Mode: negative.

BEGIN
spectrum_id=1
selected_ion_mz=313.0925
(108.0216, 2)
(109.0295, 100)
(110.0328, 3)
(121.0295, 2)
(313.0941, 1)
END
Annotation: Likely formula C14H18O8 ([M-H]-, ion C14H17O8-). Estimated probability 0.84. Energy setting: 27.5.
Fragment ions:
109.0295 C6H5O2-
313.0941 precursor

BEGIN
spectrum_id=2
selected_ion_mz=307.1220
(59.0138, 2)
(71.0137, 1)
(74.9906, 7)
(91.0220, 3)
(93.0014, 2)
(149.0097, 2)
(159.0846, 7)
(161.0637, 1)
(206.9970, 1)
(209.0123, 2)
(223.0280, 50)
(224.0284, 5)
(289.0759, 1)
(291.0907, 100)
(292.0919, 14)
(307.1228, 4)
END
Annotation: Candidate ion formulas, none certain: C13H23O6S-, score 0.65; C16H20ClN2O2-, score 0.34. The first would be C13H24O6S as [M-H]-. If C13H23O6S-: peaks explained: 291.0907 C12H19O6S-, 223.0280 C7H11O6S-, 159.0846 C8H15OS-, 74.9906 C2H3OS-. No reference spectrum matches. Energy setting: 27.5.

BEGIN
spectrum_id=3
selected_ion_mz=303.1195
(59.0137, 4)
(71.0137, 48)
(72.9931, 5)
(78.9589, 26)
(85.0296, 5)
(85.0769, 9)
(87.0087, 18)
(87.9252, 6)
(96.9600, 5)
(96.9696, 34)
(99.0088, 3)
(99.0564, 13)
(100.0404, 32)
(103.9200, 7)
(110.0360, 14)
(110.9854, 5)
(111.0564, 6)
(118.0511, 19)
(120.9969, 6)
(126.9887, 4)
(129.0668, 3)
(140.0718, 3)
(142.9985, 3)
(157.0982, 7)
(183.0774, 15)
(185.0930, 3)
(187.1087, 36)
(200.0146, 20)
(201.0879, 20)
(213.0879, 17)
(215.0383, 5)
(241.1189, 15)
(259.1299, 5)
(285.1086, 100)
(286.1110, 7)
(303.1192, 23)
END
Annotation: The ion is C12H19N2O7-. Likely class: Carboxylic acids and derivatives. Estimated probability 1.00. Energy setting: 27.5.
Fragment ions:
71.0137 C3H3O2-
72.9931 C2HO3-
85.0296 C4H5O2-
85.0769 C4H9N2-
87.0087 C3H3O3-
99.0564 C4H7N2O-
100.0404 C4H6NO2-
111.0564 C5H7N2O-
118.0511 C4H8NO3-
157.0982 C7H13N2O2-
183.0774 C8H11N2O3-
187.1087 C8H15N2O3-
201.0879 C8H13N2O4-
213.0879 C9H13N2O4- (loss of C3H6O3)
241.1189 C11H17N2O4- (loss of CH2O3)
259.1299 C11H19N2O5- (loss of CO2)
303.1192 precursor

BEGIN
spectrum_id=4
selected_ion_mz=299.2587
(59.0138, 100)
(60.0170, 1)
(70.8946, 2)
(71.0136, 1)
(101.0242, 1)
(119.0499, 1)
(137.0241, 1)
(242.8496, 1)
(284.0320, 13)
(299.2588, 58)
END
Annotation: Low-mass fragments fit 59.0138 C2H3O2-. Candidate ion formulas, none certain: C18H35O3-, score 0.70. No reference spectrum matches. Energy setting: 27.5.

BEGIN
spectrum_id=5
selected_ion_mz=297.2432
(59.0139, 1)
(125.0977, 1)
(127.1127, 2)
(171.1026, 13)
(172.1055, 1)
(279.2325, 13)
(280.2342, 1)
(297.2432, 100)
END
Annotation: The ion is C18H33O3-. Estimated probability 1.00. Energy setting: 27.5.
Fragment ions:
59.0139 C2H3O2-
125.0977 C8H13O-
127.1127 C8H15O-
171.1026 C9H15O3-
297.2432 precursor

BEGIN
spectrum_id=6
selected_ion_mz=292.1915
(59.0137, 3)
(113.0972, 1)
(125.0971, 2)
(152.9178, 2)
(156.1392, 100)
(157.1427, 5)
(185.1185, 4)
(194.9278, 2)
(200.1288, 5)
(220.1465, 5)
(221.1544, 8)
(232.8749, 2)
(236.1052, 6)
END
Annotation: Likely Nonivamide, CCCCCCCCC(=O)NCc1ccc(O)c(OC)c1 (C17H27NO3, [M-H]-). Estimated probability 0.74. Energy setting: 27.5.
Candidates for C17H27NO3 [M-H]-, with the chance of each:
Nonivamide, CCCCCCCCC(=O)NCc1ccc(O)c(OC)c1, p=0.74
Nordihydrocapsaicin, COc1cc(CNC(=O)CCCCCC(C)C)ccc1O, p=0.16
not listed, p=0.10
Fragment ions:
156.1392 C9H18NO-
200.1288 C10H18NO3- (loss of C7H8)
221.1544 C14H21O2- (loss of C3H5NO)

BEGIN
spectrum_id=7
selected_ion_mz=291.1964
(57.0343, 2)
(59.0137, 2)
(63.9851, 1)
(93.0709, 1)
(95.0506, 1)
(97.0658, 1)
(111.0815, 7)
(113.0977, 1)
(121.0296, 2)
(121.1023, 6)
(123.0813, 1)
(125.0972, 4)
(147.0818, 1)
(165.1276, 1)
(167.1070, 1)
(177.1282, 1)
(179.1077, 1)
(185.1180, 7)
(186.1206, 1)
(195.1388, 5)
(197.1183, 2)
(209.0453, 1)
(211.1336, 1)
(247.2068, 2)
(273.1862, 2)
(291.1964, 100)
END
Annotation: Probably FA 18:4;O, C18H28O3, as [M-H]-. Estimated probability 0.75. Energy setting: 27.5.
Fragment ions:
57.0343 C3H5O-
59.0137 C2H3O2-
93.0709 C7H9-
95.0506 C6H7O-
97.0658 C6H9O-
111.0815 C7H11O-
113.0977 C7H13O-
121.0296 C7H5O2-
121.1023 C9H13-
123.0813 C8H11O-
125.0972 C8H13O-
147.0818 C10H11O-
177.1282 C12H17O-
179.1077 C11H15O2-
185.1180 C10H17O3-
195.1388 C12H19O2- (loss of C6H8O)
197.1183 C11H17O3- (loss of C7H10)
211.1336 C12H19O3- (loss of C6H8)
247.2068 C17H27O- (loss of CO2)
273.1862 C18H25O2- (loss of H2O)
291.1964 precursor

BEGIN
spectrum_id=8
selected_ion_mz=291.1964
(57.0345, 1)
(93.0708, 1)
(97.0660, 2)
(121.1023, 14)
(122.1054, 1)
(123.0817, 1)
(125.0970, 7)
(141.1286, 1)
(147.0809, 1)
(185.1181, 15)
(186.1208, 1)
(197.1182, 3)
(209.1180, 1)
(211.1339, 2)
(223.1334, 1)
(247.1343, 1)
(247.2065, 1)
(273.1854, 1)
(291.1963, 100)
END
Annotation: Probably FA 18:4;O, C18H28O3, as [M-H]-. Estimated probability 0.82. Energy setting: 27.5.
Fragment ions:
57.0345 C3H5O-
93.0708 C7H9-
97.0660 C6H9O-
121.1023 C9H13-
123.0817 C8H11O-
125.0970 C8H13O-
141.1286 C9H17O-
147.0809 C10H11O-
185.1181 C10H17O3-
197.1182 C11H17O3- (loss of C7H10)
209.1180 C12H17O3- (loss of C6H10)
211.1339 C12H19O3- (loss of C6H8)
247.1343 C15H19O3- (loss of C3H8)
247.2065 C17H27O- (loss of CO2)
291.1963 precursor

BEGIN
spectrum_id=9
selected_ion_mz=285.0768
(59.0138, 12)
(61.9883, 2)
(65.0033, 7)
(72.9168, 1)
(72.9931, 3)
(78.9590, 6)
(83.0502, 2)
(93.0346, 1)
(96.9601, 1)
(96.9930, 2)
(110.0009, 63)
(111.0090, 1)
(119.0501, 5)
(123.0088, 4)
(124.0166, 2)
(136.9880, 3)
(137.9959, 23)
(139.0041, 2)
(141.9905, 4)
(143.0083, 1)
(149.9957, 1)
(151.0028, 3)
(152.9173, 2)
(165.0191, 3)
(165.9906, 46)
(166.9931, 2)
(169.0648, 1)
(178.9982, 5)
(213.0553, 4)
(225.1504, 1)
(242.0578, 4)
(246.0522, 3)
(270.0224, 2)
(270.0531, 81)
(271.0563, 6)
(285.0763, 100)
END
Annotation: Likely Dihydrooroxylin A, COc1c(O)cc2c(c1O)C(=O)CC(c1ccccc1)O2 or a close isomer (C16H14O5, [M-H]-). Likely class: Flavonoids. Estimated probability 0.88. Energy setting: 27.5.
Candidates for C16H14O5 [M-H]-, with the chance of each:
Dihydrooroxylin A, COc1c(O)cc2c(c1O)C(=O)CC(c1ccccc1)O2, p=0.28
Dihydrowogonin, COc1c(O)cc(O)c2c1OC(c1ccccc1)CC2=O, p=0.05
not listed, p=0.67
Fragment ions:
59.0138 C2H3O2-
65.0033 C4HO-
119.0501 C8H7O-
213.0553 C13H9O3- (loss of C3H4O2)
270.0531 C15H10O5-•
285.0763 precursor

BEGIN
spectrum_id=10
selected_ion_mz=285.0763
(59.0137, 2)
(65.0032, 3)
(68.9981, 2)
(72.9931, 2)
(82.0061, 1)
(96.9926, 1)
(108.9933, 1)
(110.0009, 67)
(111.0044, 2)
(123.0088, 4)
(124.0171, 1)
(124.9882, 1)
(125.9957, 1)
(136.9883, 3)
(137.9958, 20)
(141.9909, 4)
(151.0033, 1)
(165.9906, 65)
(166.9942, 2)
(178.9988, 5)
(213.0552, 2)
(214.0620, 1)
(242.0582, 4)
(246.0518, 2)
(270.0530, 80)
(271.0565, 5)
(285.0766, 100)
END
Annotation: Likely Dihydrooroxylin A, COc1c(O)cc2c(c1O)C(=O)CC(c1ccccc1)O2 or a close isomer (C16H14O5, [M-H]-). Likely class: Flavonoids. Estimated probability 0.89. Energy setting: 27.5.
Candidates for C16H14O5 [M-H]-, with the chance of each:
Dihydrooroxylin A, COc1c(O)cc2c(c1O)C(=O)CC(c1ccccc1)O2, p=0.28
Dihydrowogonin, COc1c(O)cc(O)c2c1OC(c1ccccc1)CC2=O, p=0.05
not listed, p=0.67
Fragment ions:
270.0530 C15H10O5-•
285.0766 precursor

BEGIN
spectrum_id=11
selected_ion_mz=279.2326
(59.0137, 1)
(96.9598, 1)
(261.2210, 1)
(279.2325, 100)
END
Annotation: Probably FA 18:2, C18H32O2, as [M-H]-. Energy setting: 27.5.

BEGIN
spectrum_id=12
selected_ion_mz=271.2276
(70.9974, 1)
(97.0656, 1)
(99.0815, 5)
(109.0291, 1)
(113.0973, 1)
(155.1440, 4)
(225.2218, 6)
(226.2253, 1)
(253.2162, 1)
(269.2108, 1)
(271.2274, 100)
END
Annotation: The ion is C16H31O3-. Estimated probability 1.00. Energy setting: 27.5.
Fragment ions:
97.0656 C6H9O-
99.0815 C6H11O-
113.0973 C7H13O-
155.1440 C10H19O-
271.2274 precursor

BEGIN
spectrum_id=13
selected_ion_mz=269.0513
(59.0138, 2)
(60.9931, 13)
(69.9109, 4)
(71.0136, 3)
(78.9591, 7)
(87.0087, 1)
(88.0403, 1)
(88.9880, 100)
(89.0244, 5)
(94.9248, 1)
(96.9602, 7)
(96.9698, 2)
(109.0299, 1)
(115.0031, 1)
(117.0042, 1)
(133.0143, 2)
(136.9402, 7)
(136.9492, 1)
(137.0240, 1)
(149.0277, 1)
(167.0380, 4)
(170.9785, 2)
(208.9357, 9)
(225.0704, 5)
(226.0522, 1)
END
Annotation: Ion formula probably C8H13O10-. Estimated probability 0.68. Energy setting: 27.5.
Fragment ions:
60.9931 CHO3-
88.9880 C2HO4-
89.0244 C3H5O3-

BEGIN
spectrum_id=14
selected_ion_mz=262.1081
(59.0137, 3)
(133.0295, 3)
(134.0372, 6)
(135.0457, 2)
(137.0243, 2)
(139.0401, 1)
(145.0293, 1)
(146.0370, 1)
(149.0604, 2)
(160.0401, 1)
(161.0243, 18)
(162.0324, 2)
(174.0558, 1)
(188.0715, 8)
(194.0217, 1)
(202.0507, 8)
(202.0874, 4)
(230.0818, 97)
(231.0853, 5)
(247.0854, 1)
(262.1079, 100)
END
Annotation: Likely formula C14H17NO4 ([M-H]-, ion C14H16NO4-). Estimated probability 0.71. Energy setting: 27.5.
Candidates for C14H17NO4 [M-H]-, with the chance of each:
COC1CCCN1C(=O)C=Cc1ccc(O)c(O)c1 (in silico), p=0.12
not listed, p=0.88
Fragment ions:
161.0243 C9H5O3-
188.0715 C11H10NO2- (loss of C3H6O2)
202.0507 C11H8NO3- (loss of C3H8O)
230.0818 C13H12NO3- (loss of CH4O)
262.1079 precursor

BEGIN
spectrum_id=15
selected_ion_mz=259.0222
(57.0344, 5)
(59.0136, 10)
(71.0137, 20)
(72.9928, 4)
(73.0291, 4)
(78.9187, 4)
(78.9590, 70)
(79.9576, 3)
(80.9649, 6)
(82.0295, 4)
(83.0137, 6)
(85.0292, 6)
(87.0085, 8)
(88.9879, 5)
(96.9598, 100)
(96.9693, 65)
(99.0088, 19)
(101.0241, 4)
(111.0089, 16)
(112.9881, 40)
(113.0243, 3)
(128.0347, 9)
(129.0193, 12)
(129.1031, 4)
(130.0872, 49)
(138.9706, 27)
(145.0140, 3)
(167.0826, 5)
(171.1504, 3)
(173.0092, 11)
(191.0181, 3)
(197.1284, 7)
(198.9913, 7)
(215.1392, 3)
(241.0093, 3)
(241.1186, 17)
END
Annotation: Mass differences fit C6H10O5 to 96.9693, C6H12O6 to 78.9590. Low-mass fragments fit 111.0089 C5H3O3-, 99.0088 C4H3O3-, 87.0085 C3H3O3-, 85.0292 C4H5O2-, 83.0137 C4H3O2-, 71.0137 C3H3O2-, 59.0136 C2H3O2-. No confident formula. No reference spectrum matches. Energy setting: 27.5.

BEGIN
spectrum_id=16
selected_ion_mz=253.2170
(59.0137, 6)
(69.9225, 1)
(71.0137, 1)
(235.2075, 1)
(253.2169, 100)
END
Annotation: Likely formula C16H30O2 ([M-H]-, ion C16H29O2-). Estimated probability 0.89. Energy setting: 27.5.
Fragment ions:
59.0137 C2H3O2-
71.0137 C3H3O2-
235.2075 C16H27O- (loss of H2O)
253.2169 precursor

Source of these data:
Organism listed for the study: Bassia scoparia
MS platform: Q Exactive
Study: Reference metabolome of Bassia scoparia, several tissues, redundant spectra removed
